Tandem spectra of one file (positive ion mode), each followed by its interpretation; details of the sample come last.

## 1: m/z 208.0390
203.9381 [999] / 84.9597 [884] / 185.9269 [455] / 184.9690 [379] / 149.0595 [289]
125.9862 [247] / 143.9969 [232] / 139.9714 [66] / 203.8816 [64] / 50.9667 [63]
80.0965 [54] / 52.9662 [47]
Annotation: Reads as inorganic or metal-containing ion. (p = 0.80). Elutes at 732 s.

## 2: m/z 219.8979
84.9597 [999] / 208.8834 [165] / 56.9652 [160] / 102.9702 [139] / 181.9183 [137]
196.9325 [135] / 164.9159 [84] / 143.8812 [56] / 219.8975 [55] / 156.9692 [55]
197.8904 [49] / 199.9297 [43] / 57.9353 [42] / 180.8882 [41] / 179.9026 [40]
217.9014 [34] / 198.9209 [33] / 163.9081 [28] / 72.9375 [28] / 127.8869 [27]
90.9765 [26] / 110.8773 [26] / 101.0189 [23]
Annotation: Reads as inorganic or metal-containing ion. (p = 0.80). Elutes at 728 s.

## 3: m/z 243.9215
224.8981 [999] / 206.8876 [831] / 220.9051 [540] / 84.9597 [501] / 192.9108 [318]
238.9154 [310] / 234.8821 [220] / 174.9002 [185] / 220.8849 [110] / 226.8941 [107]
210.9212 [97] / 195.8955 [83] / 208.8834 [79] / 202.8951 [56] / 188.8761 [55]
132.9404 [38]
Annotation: Reads as inorganic or metal-containing ion. (p = 0.80). Elutes at 725 s.

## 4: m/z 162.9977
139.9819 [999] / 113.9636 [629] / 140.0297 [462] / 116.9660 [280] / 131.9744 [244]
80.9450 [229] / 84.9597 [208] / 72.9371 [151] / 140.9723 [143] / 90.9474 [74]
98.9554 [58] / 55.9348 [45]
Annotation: Reads as inorganic or metal-containing ion. (p = 0.80). Elutes at 733 s.

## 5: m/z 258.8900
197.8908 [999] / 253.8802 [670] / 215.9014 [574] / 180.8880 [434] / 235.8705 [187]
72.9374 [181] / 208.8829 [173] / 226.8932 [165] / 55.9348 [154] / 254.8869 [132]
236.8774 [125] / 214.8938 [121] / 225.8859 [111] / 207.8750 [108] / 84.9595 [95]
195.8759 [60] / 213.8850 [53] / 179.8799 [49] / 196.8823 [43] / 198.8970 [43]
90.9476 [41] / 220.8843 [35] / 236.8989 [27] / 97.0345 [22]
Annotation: Reads as inorganic or metal-containing ion. (p = 0.80). Elutes at 729 s.

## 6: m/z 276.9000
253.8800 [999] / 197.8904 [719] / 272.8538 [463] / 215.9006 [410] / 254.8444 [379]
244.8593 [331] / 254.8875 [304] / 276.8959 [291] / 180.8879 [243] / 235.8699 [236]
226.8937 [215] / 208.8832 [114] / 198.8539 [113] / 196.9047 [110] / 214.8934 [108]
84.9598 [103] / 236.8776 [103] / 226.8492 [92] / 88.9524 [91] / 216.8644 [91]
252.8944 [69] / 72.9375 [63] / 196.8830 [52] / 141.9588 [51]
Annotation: Reads as inorganic or metal-containing ion. (p = 0.80). Elutes at 721 s.

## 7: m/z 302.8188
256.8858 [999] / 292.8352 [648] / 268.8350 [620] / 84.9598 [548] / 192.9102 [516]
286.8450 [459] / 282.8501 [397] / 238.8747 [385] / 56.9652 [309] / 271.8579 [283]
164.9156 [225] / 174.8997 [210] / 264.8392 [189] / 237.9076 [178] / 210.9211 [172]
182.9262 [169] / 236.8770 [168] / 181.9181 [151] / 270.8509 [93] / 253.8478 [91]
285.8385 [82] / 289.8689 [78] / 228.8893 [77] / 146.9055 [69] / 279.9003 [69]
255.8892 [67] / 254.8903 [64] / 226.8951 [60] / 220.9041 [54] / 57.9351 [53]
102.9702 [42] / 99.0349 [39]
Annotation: Reads as inorganic or metal-containing ion. (p = 0.80). Elutes at 723 s.

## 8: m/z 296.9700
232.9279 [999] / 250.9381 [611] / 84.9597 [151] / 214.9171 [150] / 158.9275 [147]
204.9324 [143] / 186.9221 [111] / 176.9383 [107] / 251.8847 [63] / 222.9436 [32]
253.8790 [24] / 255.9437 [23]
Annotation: Reads as inorganic or metal-containing ion. (p = 0.80). Elutes at 724 s.

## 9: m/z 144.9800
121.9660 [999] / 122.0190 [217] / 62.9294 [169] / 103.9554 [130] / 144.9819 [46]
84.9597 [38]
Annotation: Reads as inorganic or metal-containing ion. (p = 0.80). Elutes at 723 s.

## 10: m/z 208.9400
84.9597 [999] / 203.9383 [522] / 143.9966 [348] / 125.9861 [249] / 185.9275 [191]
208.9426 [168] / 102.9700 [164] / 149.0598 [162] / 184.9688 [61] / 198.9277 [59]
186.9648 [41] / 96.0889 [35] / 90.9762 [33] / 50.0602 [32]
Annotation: Reads as inorganic or metal-containing ion. (p = 0.80). Elutes at 728 s.

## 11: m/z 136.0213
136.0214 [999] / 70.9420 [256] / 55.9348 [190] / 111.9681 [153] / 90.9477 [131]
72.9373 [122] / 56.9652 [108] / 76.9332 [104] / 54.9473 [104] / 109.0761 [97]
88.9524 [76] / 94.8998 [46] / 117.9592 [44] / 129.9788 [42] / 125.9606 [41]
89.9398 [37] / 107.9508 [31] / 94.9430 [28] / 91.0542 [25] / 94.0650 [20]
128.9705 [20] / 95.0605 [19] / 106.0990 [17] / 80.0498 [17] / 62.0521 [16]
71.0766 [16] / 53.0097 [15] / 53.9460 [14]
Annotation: Reads as inorganic or metal-containing ion. (p = 0.80). Elutes at 731 s.

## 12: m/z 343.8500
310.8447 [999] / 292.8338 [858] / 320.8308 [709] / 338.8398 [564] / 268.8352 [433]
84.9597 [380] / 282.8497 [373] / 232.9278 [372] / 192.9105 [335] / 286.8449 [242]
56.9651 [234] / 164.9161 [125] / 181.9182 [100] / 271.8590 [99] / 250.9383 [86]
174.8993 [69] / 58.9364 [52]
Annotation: Reads as inorganic or metal-containing ion. (p = 0.80). Elutes at 723 s.

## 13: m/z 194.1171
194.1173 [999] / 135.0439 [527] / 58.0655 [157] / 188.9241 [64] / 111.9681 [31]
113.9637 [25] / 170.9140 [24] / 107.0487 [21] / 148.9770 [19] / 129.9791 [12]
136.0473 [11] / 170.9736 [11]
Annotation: The ion is C11H16NO2+. This scan alone may not settle the call. (p = 0.97). Elutes at 733 s.
Peaks:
  58.0655 = C3H8N+
  107.0487 = C7H7O+ loss of C4H9NO
  135.0439 = C8H7O2+ loss of C3H9N
  194.1173 = C11H16NO2+ precursor
Candidates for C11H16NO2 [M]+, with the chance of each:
  47% (4-carboxyphenyl)methyl-trimethylazanium, C[N+](C)(C)Cc1ccc(C(=O)O)cc1
  53% not listed

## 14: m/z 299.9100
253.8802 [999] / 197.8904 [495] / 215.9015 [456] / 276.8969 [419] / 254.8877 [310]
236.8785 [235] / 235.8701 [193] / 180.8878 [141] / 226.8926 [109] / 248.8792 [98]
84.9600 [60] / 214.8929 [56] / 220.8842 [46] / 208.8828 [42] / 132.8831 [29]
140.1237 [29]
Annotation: Reads as inorganic or metal-containing ion. (p = 0.80). Elutes at 726 s.

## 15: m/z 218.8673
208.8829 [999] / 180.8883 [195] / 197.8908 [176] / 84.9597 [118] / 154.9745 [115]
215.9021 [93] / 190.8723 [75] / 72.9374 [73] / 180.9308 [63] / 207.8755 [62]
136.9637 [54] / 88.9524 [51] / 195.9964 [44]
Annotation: Reads as inorganic or metal-containing ion. (p = 0.80). Elutes at 721 s.

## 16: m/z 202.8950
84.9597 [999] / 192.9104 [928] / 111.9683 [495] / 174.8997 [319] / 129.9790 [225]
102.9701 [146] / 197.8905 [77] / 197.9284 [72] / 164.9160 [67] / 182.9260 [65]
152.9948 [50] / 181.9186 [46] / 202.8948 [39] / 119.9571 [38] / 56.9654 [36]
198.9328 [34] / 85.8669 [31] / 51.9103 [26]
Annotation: Reads as inorganic or metal-containing ion. (p = 0.80). Elutes at 723 s.

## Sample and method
Sample origin: Mus musculus
Acquired on: Q Exactive
Preparation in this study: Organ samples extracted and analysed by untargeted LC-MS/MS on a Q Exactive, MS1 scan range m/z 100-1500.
Run details: material: heart; sex: female
Data set: ABX 3D Mouse Plates 22-28
Accession: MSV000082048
